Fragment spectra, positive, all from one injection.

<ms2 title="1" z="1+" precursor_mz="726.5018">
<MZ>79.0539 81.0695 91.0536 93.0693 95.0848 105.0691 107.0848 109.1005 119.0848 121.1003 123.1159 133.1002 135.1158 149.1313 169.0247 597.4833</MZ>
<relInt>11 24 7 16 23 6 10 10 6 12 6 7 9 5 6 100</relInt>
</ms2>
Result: [M+NH4]+ of C40H69O8P; a weak lead is CCC=CCC=CCC=CCCCCCCCC(=O)OC(COC(=O)CCCCCCCC=CCC=CCCCCC)COP(=O)(O)OC or something close to it. Class: Glycerophospholipids. Estimated probability 0.66. RT = 344 s.
Candidates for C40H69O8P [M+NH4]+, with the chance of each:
CCC=CCC=CCC=CCCCCCCCC(=O)OC(COC(=O)CCCCCCCC=CCC=CCCCCC)COP(=O)(O)OC, p=0.66
CCC=CCC=CCC=CCCCCCCCCCC(=O)OC(COC(=O)CCCCCCCC=CCC=CCCC)COP(=O)(O)OC, p=0.04
other, p=0.30
Peaks:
m/z 79.0539 C6H7+
m/z 81.0695 C6H9+
m/z 91.0536 C7H7+
m/z 93.0693 C7H9+
m/z 95.0848 C7H11+
m/z 105.0691 C8H9+
m/z 107.0848 C8H11+
m/z 109.1005 C8H13+
m/z 119.0848 C9H11+
m/z 121.1003 C9H13+
m/z 123.1159 C9H15+
m/z 133.1002 C10H13+
m/z 135.1158 C10H15+
m/z 149.1313 C11H17+
m/z 169.0247 C4H10O5P+

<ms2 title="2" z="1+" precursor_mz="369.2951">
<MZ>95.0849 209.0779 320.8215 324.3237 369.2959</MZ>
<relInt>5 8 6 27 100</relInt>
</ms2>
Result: Ion formula C20H42NaO4+; adduct and structure open. This ion alone may not settle the call. RT = 340 s

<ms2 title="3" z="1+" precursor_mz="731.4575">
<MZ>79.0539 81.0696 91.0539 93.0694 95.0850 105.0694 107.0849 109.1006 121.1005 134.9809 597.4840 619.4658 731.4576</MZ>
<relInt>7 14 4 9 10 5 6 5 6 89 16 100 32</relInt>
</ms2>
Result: Ion C40H69NaO8P+, likely [M+Na]+ of C40H69O8P; structure open. Class: Glycerophospholipids. Estimated probability 0.91. RT = 416 s.
Candidates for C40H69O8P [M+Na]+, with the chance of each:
CCC=CCC=CCC=CCCCCCCCC(=O)OC(COC(=O)CCCCCCCC=CCC=CCCCCC)COP(=O)(O)OC, p=0.30
CCC=CCC=CCC=CCCCCCCCCCC(=O)OC(COC(=O)CCCCCCCC=CCC=CCCC)COP(=O)(O)OC, p=0.07
other, p=0.63
Peaks:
m/z 79.0539 C6H7+
m/z 81.0696 C6H9+
m/z 91.0539 C7H7+
m/z 93.0694 C7H9+
m/z 95.0850 C7H11+
m/z 105.0694 C8H9+
m/z 107.0849 C8H11+
m/z 109.1006 C8H13+
m/z 121.1005 C9H13+
m/z 134.9809 CH5NaO4P+
m/z 597.4840 C39H65O4+
m/z 731.4576 C40H69NaO8P+ (precursor)

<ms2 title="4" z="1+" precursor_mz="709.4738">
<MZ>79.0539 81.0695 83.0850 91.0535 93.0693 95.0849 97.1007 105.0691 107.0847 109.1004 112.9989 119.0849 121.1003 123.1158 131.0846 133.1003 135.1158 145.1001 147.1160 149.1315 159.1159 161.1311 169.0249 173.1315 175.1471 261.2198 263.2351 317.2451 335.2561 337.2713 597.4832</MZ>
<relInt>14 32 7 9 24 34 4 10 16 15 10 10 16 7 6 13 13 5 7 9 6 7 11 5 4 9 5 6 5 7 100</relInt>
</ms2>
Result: [M+H]+ of C40H69O8P; a weak lead is CCC=CCC=CCC=CCCCCCCCC(=O)OC(COC(=O)CCCCCCCC=CCC=CCCCCC)COP(=O)(O)OC or something close to it. Estimated probability 0.56. RT = 338 s.
Candidates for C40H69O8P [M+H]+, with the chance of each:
CCC=CCC=CCC=CCCCCCCCC(=O)OC(COC(=O)CCCCCCCC=CCC=CCCCCC)COP(=O)(O)OC, p=0.56
other, p=0.44
Peaks:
m/z 79.0539 C6H7+
m/z 81.0695 C6H9+
m/z 83.0850 C6H11+
m/z 91.0535 C7H7+
m/z 93.0693 C7H9+
m/z 95.0849 C7H11+
m/z 97.1007 C7H13+
m/z 105.0691 C8H9+
m/z 107.0847 C8H11+
m/z 109.1004 C8H13+
m/z 112.9989 CH6O4P+
m/z 119.0849 C9H11+
m/z 121.1003 C9H13+
m/z 123.1158 C9H15+
m/z 131.0846 C10H11+
m/z 133.1003 C10H13+
m/z 135.1158 C10H15+
m/z 145.1001 C11H13+
m/z 147.1160 C11H15+
m/z 149.1315 C11H17+
m/z 159.1159 C12H15+
m/z 161.1311 C12H17+
m/z 169.0249 C4H10O5P+
m/z 173.1315 C13H17+
m/z 175.1471 C13H19+
m/z 261.2198 C18H29O+
m/z 263.2351 C18H31O+
m/z 317.2451 C21H33O2+
m/z 335.2561 C21H35O3+
m/z 337.2713 C21H37O3+
m/z 597.4832 C39H65O4+

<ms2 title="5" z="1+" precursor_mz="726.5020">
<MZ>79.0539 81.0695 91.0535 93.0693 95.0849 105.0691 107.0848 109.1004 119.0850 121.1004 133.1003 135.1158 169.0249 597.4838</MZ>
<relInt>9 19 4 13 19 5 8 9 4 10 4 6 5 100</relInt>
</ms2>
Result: [M+NH4]+ of C40H69O8P; a weak lead is CCC=CCC=CCC=CCCCCCCCC(=O)OC(COC(=O)CCCCCCCC=CCC=CCCCCC)COP(=O)(O)OC or something close to it. Class: Glycerophospholipids. Estimated probability 0.66. RT = 377 s.
Candidates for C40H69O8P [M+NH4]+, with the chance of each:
CCC=CCC=CCC=CCCCCCCCC(=O)OC(COC(=O)CCCCCCCC=CCC=CCCCCC)COP(=O)(O)OC, p=0.66
CCC=CCC=CCC=CCCCCCCCCCC(=O)OC(COC(=O)CCCCCCCC=CCC=CCCC)COP(=O)(O)OC, p=0.04
other, p=0.30
Peaks:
m/z 79.0539 C6H7+
m/z 81.0695 C6H9+
m/z 91.0535 C7H7+
m/z 93.0693 C7H9+
m/z 95.0849 C7H11+
m/z 105.0691 C8H9+
m/z 107.0848 C8H11+
m/z 109.1004 C8H13+
m/z 119.0850 C9H11+
m/z 121.1004 C9H13+
m/z 133.1003 C10H13+
m/z 135.1158 C10H15+
m/z 169.0249 C4H10O5P+

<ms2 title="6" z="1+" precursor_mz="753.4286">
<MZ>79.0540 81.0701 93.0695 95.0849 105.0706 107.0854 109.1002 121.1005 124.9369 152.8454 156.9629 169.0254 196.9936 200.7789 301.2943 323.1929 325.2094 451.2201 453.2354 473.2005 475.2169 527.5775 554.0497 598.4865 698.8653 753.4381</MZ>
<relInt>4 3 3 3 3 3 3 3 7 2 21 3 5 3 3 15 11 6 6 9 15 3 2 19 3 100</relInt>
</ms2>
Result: Fragments with one fitting formula: 121.1005 C9H13+, 109.1002 C8H13+, 107.0854 C8H11+, 95.0849 C7H11+, 93.0695 C7H9+, 79.0540 C6H7+. RT = 391 s

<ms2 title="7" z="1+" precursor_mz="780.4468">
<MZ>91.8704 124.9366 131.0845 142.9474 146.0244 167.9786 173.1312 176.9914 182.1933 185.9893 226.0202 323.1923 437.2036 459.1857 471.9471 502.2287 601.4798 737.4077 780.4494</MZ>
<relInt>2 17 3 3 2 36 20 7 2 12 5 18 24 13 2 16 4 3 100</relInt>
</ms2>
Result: Fragments with one fitting formula: 173.1312 C13H17+, 131.0845 C10H11+. RT = 342 s

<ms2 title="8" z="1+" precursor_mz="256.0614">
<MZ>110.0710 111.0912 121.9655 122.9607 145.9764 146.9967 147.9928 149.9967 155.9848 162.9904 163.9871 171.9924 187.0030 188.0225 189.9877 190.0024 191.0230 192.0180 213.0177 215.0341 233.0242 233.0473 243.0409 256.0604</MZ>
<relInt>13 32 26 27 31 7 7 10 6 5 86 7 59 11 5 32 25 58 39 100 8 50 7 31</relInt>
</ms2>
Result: Probably not a sample metabolite as such: iron adduct ion, FeC8H16N4O2+. Estimated probability 0.85. RT = 368 s

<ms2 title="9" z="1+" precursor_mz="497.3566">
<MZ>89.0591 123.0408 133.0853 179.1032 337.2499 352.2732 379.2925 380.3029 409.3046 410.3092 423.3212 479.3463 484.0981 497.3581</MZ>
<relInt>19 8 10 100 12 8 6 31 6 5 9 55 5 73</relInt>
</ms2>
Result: Neutral losses: H2O to 479.3463. Fragments with one fitting formula: 133.0853 C6H13O3+, 89.0591 C4H9O2+. RT = 336 s

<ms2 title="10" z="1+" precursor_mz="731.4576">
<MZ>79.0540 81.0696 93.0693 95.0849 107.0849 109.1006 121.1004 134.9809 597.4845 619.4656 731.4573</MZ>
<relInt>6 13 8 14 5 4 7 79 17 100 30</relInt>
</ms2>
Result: Ion C40H69NaO8P+, likely [M+Na]+ of C40H69O8P; structure open. Class: Glycerophospholipids. Estimated probability 0.92. RT = 372 s.
Candidates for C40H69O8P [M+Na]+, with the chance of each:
CCC=CCC=CCC=CCCCCCCCC(=O)OC(COC(=O)CCCCCCCC=CCC=CCCCCC)COP(=O)(O)OC, p=0.30
CCC=CCC=CCC=CCCCCCCCCCC(=O)OC(COC(=O)CCCCCCCC=CCC=CCCC)COP(=O)(O)OC, p=0.07
other, p=0.63
Peaks:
m/z 79.0540 C6H7+
m/z 81.0696 C6H9+
m/z 93.0693 C7H9+
m/z 95.0849 C7H11+
m/z 107.0849 C8H11+
m/z 109.1006 C8H13+
m/z 121.1004 C9H13+
m/z 134.9809 CH5NaO4P+
m/z 597.4845 C39H65O4+
m/z 731.4573 C40H69NaO8P+ (precursor)

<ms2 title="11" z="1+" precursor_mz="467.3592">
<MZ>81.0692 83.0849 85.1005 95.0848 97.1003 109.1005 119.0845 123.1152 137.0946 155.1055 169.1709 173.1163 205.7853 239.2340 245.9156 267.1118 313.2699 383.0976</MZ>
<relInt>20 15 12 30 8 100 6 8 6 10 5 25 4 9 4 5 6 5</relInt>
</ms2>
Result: Fragments with one fitting formula: 173.1163 C9H17O3+, 155.1055 C9H15O2+, 119.0845 C9H11+, 109.1005 C8H13+, 97.1003 C7H13+, 95.0848 C7H11+, 85.1005 C6H13+, 83.0849 C6H11+, 81.0692 C6H9+. Candidate ion formulas, none certain: C30H47N2O2+ (score 0.25, explains 62%). RT = 330 s

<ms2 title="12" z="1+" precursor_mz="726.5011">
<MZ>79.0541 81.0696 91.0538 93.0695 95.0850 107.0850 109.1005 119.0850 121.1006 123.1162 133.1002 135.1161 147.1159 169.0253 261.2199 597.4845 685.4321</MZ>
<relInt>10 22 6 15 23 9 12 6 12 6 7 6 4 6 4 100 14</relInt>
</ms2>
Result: [M+NH4]+ of C40H69O8P; a weak lead is CCC=CCC=CCC=CCCCCCCCC(=O)OC(COC(=O)CCCCCCCC=CCC=CCCCCC)COP(=O)(O)OC or something close to it. Class: Glycerophospholipids. Estimated probability 0.66. RT = 405 s.
Candidates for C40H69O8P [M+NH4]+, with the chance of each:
CCC=CCC=CCC=CCCCCCCCC(=O)OC(COC(=O)CCCCCCCC=CCC=CCCCCC)COP(=O)(O)OC, p=0.66
CCC=CCC=CCC=CCCCCCCCCCC(=O)OC(COC(=O)CCCCCCCC=CCC=CCCC)COP(=O)(O)OC, p=0.04
other, p=0.30
Peaks:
m/z 79.0541 C6H7+
m/z 81.0696 C6H9+
m/z 91.0538 C7H7+
m/z 93.0695 C7H9+
m/z 95.0850 C7H11+
m/z 107.0850 C8H11+
m/z 109.1005 C8H13+
m/z 119.0850 C9H11+
m/z 121.1006 C9H13+
m/z 123.1162 C9H15+
m/z 133.1002 C10H13+
m/z 135.1161 C10H15+
m/z 147.1159 C11H15+
m/z 169.0253 C4H10O5P+
m/z 261.2199 C18H29O+
m/z 597.4845 C39H65O4+

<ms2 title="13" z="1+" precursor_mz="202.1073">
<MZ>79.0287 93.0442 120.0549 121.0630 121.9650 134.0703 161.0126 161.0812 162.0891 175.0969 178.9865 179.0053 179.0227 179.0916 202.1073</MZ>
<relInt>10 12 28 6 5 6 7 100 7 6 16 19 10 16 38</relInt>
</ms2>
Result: Best ion formula, uncertain: C10H12N5+. Estimated probability 0.76. RT = 358 s.
Peaks:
m/z 79.0287 C4H3N2+
m/z 93.0442 C5H5N2+
m/z 120.0549 C6H6N3+ (C4H6N2 lost)
m/z 134.0703 C7H8N3+ (C3H4N2 lost)
m/z 161.0812 C8H9N4+ (C2H3N lost)
m/z 175.0969 C9H11N4+ (HCN lost)
m/z 202.1073 C10H12N5+ (precursor)

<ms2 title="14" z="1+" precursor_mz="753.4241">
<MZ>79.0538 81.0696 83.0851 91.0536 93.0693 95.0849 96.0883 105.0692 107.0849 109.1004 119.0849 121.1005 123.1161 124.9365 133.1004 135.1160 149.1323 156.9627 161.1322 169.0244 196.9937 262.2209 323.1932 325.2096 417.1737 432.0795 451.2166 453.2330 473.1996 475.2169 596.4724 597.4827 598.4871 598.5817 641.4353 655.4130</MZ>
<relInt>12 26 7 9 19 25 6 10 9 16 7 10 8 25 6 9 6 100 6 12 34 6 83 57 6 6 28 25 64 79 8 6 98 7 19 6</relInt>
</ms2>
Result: Fragments with one fitting formula: 135.1160 C10H15+, 133.1004 C10H13+, 123.1161 C9H15+, 121.1005 C9H13+, 119.0849 C9H11+, 109.1004 C8H13+, 107.0849 C8H11+, 105.0692 C8H9+, 95.0849 C7H11+, 93.0693 C7H9+, 91.0536 C7H7+, 83.0851 C6H11+, 81.0696 C6H9+, 79.0538 C6H7+. RT = 338 s

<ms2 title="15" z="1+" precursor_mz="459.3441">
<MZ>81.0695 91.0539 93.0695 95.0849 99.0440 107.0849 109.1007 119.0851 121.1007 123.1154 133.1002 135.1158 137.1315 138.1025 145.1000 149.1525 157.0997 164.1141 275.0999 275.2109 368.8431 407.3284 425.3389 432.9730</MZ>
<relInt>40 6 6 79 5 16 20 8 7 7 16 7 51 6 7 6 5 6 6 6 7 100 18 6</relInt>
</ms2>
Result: Ion formula C29H47O4+; adduct and structure open. Class: Steroids and steroid derivatives. Estimated probability 0.99. RT = 327 s.
Peaks:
m/z 81.0695 C6H9+
m/z 91.0539 C7H7+
m/z 93.0695 C7H9+
m/z 95.0849 C7H11+
m/z 99.0440 C5H7O2+
m/z 107.0849 C8H11+
m/z 109.1007 C8H13+
m/z 119.0851 C9H11+
m/z 121.1007 C9H13+
m/z 123.1154 C9H15+
m/z 133.1002 C10H13+
m/z 135.1158 C10H15+
m/z 137.1315 C10H17+
m/z 145.1000 C11H13+
m/z 157.0997 C12H13+

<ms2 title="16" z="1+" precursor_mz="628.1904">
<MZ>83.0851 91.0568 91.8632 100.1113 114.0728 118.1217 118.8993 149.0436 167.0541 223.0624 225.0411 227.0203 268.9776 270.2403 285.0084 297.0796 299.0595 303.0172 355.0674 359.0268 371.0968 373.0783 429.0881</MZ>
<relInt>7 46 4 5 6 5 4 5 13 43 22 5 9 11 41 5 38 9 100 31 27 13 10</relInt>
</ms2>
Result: Reads as siloxane background ion. Estimated probability 0.95. RT = 345 s

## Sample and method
Species: Cucumis melo
Mass spectrometer: Q Exactive
Preparation in this study: Radicles extracted with methanol; C18 UHPLC (Kinetex 50x2 mm) with water/acetonitrile + 0.1% formic acid gradient; Q-Exactive positive-mode data-dependent MS/MS.
Material: seed radicle
Treatment: TasA
Project: Bacterized roots 3 (missing samples)
MassIVE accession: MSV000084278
